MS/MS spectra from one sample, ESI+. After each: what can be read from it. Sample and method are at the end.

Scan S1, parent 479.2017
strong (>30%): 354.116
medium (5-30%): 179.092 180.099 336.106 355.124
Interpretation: Formula candidates: C23H31N2O9+ (93% of fragment height). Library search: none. Observed at 3.9 min.

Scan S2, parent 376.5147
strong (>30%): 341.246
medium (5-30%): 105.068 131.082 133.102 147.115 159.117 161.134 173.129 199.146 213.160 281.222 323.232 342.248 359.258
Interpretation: Small ions: 105.068 C8H9+. Formula: undetermined. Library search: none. Observed at 4.3 min.

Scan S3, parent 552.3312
strong (>30%): 367.317 [C23H43O3+ loss of C3H8NO6P] 368.322
medium (5-30%): 88.038 [C3H6NO2+] 98.983 [H4O4P+] 109.099 155.005 173.020 [C3H10O6P+] 293.284 380.313 [C23H42NO3+ loss of C3H9O6P]
weak (<5%): 97.099 369.331 [C23H45O3+ loss of C3H6NO6P]
Interpretation: Tentatively the lipid LPS 20:1 (C26H50NO9P, [M+H]+). Observed at 7.1 min.

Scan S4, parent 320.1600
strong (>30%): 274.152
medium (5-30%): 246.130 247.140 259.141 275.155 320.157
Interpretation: Precursor loses CH2O2 to 274.152. Formula candidates: C16H22N3O4+ (54% of fragment height). The first would be C16H21N3O4 as [M+H]+. Under C16H22N3O4+: peaks explained: 274.152 C15H20N3O2+, 259.141 C15H19N2O2+. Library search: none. Observed at 2.7 min.

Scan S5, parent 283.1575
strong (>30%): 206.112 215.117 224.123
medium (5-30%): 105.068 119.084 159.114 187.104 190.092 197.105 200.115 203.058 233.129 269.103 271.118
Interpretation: Small ions: 119.084 C9H11+. Formula: undetermined. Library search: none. Observed at 4.8 min.

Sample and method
Source: Mus musculus
Mass spectrometer: impact
Preparation in this study: C18 reversed-phase UHPLC, Bruker Maxis Impact QTOF, positive polarity data-dependent MS/MS; 5 µL injection; samples in 96-well plates.
Method: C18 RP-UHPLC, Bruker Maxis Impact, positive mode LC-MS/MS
Tags: GNPS, Metabolomics, mus musculus
MassIVE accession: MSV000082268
